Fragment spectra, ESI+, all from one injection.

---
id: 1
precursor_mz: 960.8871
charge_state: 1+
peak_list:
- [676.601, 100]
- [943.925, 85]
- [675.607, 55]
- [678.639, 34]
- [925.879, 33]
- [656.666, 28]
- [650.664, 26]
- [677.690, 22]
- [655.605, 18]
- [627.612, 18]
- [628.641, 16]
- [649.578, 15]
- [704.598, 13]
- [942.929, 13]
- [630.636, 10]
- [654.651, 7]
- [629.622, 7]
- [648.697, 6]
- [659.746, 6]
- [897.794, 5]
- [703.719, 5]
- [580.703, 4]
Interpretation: Tentative composition C61H118NO6+. RT 71.4 min.

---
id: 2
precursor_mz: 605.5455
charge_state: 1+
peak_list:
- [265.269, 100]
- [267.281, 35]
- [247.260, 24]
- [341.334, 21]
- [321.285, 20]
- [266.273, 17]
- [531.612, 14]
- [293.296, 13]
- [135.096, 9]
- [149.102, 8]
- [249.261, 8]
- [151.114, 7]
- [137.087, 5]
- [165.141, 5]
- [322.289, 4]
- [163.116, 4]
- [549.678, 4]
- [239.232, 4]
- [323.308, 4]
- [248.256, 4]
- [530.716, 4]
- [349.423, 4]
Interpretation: Composition C39H73O4+; not identified further. This scan alone may not settle the call. RT 71.4 min.

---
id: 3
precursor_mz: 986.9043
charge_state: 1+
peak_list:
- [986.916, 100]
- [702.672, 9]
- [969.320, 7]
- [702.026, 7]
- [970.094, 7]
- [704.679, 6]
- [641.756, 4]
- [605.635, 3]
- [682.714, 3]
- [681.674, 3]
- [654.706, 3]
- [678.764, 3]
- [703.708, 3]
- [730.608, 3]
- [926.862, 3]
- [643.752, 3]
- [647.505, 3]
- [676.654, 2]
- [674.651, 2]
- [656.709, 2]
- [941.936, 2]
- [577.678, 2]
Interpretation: Tentative composition C63H120NO6+. RT 71.4 min.

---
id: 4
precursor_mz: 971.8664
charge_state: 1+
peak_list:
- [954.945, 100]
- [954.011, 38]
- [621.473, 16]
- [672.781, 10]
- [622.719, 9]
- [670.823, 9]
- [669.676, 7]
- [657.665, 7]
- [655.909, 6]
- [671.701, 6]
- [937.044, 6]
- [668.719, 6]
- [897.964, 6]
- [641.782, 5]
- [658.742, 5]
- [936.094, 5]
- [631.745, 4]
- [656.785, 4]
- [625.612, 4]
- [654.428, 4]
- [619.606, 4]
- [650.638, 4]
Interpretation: Tentative composition C61H115N2O6+. This ion alone may not settle the call. Some main peaks are unassigned, so the spectrum may be mixed. RT 71.5 min.

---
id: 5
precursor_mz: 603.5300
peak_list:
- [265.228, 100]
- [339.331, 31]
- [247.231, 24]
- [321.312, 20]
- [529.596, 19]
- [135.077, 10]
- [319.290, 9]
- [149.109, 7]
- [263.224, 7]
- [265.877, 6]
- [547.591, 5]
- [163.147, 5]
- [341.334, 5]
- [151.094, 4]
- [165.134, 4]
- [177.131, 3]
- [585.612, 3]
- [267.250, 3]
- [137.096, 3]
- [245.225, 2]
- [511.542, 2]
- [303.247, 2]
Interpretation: Tentative composition C39H71O4+. Some main peaks are unassigned, so the spectrum may be mixed. RT 71.5 min.

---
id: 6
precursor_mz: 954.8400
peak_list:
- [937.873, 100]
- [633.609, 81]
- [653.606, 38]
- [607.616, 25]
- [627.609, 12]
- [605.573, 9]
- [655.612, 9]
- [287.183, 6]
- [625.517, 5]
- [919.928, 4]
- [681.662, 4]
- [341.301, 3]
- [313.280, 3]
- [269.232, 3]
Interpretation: Tentative composition C61H112NO6+. RT 71.6 min.

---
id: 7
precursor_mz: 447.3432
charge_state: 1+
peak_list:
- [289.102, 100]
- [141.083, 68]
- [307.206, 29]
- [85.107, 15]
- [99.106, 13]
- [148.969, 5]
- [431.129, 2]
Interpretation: Tentative composition C28H47O4+. This scan alone may not settle the call. Some main peaks are unassigned, so the spectrum may be mixed. RT 71.6 min.

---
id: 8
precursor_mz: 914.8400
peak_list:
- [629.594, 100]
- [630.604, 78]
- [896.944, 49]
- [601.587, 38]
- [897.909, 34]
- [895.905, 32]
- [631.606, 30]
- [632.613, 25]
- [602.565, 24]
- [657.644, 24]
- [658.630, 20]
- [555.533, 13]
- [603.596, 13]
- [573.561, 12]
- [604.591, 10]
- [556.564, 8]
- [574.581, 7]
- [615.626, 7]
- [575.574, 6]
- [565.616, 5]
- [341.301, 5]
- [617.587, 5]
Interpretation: Tentative composition C59H110NO5+. The selected precursor is its M+2 isotope peak. RT 71.7 min.

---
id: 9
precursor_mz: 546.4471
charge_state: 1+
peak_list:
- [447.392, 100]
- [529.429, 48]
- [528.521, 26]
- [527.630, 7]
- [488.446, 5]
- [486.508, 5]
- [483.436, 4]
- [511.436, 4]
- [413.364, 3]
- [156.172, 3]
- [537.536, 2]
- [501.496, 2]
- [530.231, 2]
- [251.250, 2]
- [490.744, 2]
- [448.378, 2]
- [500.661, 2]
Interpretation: Tentative composition C34H60NO4+. This scan alone may not settle the call. Some main peaks are unassigned, so the spectrum may be mixed. RT 71.7 min.

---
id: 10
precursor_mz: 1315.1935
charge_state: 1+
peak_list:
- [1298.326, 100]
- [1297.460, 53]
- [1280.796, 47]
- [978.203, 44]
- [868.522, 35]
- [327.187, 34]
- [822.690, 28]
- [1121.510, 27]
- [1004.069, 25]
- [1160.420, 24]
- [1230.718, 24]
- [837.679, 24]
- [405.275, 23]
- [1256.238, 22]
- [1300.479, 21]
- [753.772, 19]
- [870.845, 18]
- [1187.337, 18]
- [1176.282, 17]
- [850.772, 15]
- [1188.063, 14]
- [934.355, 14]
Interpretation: Tentative composition C90H156NO4+. This ion alone may not settle the call. Some main peaks are unassigned, so the spectrum may be mixed. RT 71.8 min.

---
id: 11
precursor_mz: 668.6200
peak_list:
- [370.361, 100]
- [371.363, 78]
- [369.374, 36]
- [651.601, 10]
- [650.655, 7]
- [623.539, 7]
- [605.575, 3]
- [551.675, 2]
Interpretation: Tentative composition C45H80NO2+. The selected precursor is its M+2 isotope peak. RT 71.8 min.

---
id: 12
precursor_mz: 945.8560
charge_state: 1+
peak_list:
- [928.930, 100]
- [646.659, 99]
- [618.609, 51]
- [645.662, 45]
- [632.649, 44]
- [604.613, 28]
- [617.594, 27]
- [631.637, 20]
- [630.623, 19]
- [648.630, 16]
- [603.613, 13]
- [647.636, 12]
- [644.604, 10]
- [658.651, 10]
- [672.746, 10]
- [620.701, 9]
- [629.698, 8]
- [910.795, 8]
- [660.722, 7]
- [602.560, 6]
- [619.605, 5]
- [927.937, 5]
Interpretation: Tentative composition C60H114NO6+. The selected precursor is its M+1 isotope peak. RT 71.8 min.

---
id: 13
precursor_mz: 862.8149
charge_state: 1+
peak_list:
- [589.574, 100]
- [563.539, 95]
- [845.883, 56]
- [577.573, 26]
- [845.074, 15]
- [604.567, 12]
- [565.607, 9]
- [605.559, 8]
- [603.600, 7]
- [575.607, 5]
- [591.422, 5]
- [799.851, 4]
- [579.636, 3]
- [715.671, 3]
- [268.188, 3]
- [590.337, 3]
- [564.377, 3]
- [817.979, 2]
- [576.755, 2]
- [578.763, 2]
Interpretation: Tentative composition C55H108NO5+. Likely class: Glycerolipids. RT 71.8 min.
Assigned peaks: m/z 575.607 C40H79O+ | m/z 563.539 C37H71O3+

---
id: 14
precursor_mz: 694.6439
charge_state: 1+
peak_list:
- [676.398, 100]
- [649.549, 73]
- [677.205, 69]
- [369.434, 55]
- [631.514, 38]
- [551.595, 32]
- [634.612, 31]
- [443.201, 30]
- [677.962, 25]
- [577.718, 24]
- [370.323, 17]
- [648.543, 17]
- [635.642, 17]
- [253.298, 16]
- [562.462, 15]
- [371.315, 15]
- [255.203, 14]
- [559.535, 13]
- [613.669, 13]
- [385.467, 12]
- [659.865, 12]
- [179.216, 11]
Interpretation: Tentative composition C47H84NO2+. This scan alone may not settle the call. Some main peaks are unassigned, so the spectrum may be mixed. RT 71.8 min.

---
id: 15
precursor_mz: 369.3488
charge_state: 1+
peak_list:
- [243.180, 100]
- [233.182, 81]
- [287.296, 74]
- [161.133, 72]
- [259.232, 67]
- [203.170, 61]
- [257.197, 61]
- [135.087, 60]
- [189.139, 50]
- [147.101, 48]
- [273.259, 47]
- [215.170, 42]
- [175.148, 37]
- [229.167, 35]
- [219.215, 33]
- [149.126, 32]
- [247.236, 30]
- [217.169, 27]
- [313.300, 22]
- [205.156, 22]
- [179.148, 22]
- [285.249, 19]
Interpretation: Composition C27H45+; not identified further. This scan alone may not settle the call. Some main peaks are unassigned, so the spectrum may be mixed. RT 71.9 min.

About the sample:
Species: Mus musculus
Acquired on: LTQ Orbitrap Velos
Time: 7 days
Method: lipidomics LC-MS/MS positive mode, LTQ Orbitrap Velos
Material: lung
Study: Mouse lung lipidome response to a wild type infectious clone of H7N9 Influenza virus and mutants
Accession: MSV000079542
